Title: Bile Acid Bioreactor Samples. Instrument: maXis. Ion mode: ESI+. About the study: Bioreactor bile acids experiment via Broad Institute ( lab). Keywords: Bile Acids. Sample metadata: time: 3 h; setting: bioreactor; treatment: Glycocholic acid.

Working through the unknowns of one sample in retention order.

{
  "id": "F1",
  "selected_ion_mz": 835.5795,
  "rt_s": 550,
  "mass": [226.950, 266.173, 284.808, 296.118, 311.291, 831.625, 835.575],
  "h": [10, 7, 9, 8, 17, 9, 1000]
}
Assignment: Composition C42H84NaO14+; not identified further. This ion alone may not settle the call.

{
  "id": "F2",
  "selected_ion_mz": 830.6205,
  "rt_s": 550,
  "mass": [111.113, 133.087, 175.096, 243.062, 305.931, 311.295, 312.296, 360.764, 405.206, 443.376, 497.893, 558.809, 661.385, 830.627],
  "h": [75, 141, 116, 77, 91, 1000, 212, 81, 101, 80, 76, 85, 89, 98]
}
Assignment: Tentatively CCCCCCCCCCCCCCCCCC(=O)OCCOCCOCCOCCOCCOCCOCCOCCOCCOCCOCCOCCO or a related isomer (C42H84O14, [M+NH4]+). A better scan would help confirm this.
Ranked candidates for C42H84O14 [M+NH4]+: 0.66 CCCCCCCCCCCCCCCCCC(=O)OCCOCCOCCOCCOCCOCCOCCOCCOCCOCCOCCOCCO; 0.34 other
Annotated peaks: 175.096: C8H15O4+; 311.295: C20H39O2+; 830.627: precursor

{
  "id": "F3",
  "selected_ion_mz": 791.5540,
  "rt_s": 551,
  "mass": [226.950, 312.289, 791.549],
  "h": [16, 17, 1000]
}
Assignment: Composition C40H80NaO13+; not identified further. This ion alone may not settle the call.

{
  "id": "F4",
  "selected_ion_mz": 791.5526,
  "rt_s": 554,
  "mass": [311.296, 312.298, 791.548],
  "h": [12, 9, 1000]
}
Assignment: Composition C40H80NaO13+; not identified further. This ion alone may not settle the call.

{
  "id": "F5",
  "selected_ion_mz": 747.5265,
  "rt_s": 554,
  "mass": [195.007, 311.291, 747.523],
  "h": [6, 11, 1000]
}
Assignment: Composition C38H76NaO12+; not identified further. This ion alone may not settle the call.

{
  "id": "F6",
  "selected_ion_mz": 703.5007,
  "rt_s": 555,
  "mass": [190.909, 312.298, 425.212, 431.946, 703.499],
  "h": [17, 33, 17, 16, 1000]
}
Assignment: Ion formula probably C36H72NaO11+. A better scan would help confirm this.

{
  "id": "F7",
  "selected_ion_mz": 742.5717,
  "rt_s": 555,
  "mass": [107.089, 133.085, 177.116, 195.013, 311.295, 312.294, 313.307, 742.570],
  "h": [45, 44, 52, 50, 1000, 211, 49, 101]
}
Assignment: Tentatively CCCCCCCCCCCCCCCCCC(=O)OCCOCCOCCOCCOCCOCCOCCOCCOCCOCCO or a related isomer (C38H76O12, [M+NH4]+). A better scan would help confirm this.
Ranked candidates for C38H76O12 [M+NH4]+: 0.59 CCCCCCCCCCCCCCCCCC(=O)OCCOCCOCCOCCOCCOCCOCCOCCOCCOCCO; 0.41 other
Annotated peaks: 195.013: C5H7O8+; 311.295: C20H39O2+; 742.570: precursor

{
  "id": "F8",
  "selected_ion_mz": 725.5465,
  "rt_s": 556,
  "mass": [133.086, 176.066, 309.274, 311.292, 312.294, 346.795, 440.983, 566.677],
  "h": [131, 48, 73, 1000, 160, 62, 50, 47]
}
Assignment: Ion formula probably C38H77O12+. A better scan would help confirm this.

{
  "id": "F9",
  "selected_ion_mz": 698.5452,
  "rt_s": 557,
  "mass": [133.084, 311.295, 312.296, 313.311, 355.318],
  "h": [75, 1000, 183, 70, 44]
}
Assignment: Tentatively CCCCCCCCCCCCCCCCCC(=O)OCCOCCOCCOCCOCCOCCOCCOCCOCCO or a related isomer (C36H72O11, [M+NH4]+).
Ranked candidates for C36H72O11 [M+NH4]+: 0.67 CCCCCCCCCCCCCCCCCC(=O)OCCOCCOCCOCCOCCOCCOCCOCCOCCO; 0.33 other
Annotated peaks: 311.295: C20H39O2+; 313.311: C20H41O2+

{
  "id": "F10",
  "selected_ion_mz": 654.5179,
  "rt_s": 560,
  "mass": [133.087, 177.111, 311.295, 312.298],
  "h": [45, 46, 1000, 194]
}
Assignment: [M+NH4]+ of C34H68O10; probably CCCCCCCCCCCCCCCCCC(=O)OCCOCCOCCOCCOCCOCCOCCOCCO or a near isomer.
Ranked candidates for C34H68O10 [M+NH4]+: 0.72 CCCCCCCCCCCCCCCCCC(=O)OCCOCCOCCOCCOCCOCCOCCOCCO; 0.28 other
Annotated peaks: 311.295: C20H39O2+

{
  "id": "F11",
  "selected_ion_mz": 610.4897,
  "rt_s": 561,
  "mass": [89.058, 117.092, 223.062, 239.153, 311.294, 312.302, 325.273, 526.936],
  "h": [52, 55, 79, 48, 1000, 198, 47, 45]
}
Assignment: Tentatively CCCCCCCCCCCCCCCCCC(=O)OCCOCCOCCOCCOCCOCCOCCO or a related isomer (C32H64O9, [M+NH4]+).
Ranked candidates for C32H64O9 [M+NH4]+: 0.56 CCCCCCCCCCCCCCCCCC(=O)OCCOCCOCCOCCOCCOCCOCCO; 0.44 other
Annotated peaks: 117.092: C6H13O2+; 311.294: C20H39O2+; 325.273: C20H37O3+

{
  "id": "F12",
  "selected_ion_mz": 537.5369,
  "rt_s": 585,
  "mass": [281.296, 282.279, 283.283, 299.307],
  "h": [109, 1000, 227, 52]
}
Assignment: Tentatively N-[2-(hexadecanoylamino)ethyl]hexadecanamide, CCCCCCCCCCCCCCCC(=O)NCCNC(=O)CCCCCCCCCCCCCCC or a related isomer (C34H68N2O2, [M+H]+). Class: Fatty Acyls.
Ranked candidates for C34H68N2O2 [M+H]+: 0.68 N-[2-(hexadecanoylamino)ethyl]hexadecanamide, CCCCCCCCCCCCCCCC(=O)NCCNC(=O)CCCCCCCCCCCCCCC; 0.32 other
Annotated peaks: 281.296: C18H37N2+; 282.279: C18H36NO+

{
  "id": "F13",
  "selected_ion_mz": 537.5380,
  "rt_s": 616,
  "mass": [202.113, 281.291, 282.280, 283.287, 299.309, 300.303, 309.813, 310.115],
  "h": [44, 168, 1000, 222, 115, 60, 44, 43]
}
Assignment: Tentatively N-[2-(hexadecanoylamino)ethyl]hexadecanamide, CCCCCCCCCCCCCCCC(=O)NCCNC(=O)CCCCCCCCCCCCCCC or a related isomer (C34H68N2O2, [M+H]+). A better scan would help confirm this.
Ranked candidates for C34H68N2O2 [M+H]+: 0.59 N-[2-(hexadecanoylamino)ethyl]hexadecanamide, CCCCCCCCCCCCCCCC(=O)NCCNC(=O)CCCCCCCCCCCCCCC; 0.41 other
Annotated peaks: 282.280: C18H36NO+

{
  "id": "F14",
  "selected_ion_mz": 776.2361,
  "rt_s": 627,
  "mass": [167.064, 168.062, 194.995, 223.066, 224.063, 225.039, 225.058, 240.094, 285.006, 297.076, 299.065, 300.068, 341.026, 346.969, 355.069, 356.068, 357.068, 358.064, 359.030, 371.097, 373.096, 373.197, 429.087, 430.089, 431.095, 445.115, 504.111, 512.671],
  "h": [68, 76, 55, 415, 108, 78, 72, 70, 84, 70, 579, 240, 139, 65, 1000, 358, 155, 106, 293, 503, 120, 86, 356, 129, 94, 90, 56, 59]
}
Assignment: Likely siloxane background ion.

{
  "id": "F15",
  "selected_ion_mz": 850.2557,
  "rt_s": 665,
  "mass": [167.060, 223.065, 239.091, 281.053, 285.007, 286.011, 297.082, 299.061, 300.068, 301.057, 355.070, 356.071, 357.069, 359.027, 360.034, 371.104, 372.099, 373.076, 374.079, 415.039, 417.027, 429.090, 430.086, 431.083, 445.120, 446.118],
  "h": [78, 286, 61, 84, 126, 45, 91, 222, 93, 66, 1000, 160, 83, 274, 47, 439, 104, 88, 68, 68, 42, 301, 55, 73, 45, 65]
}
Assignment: Likely siloxane background ion.
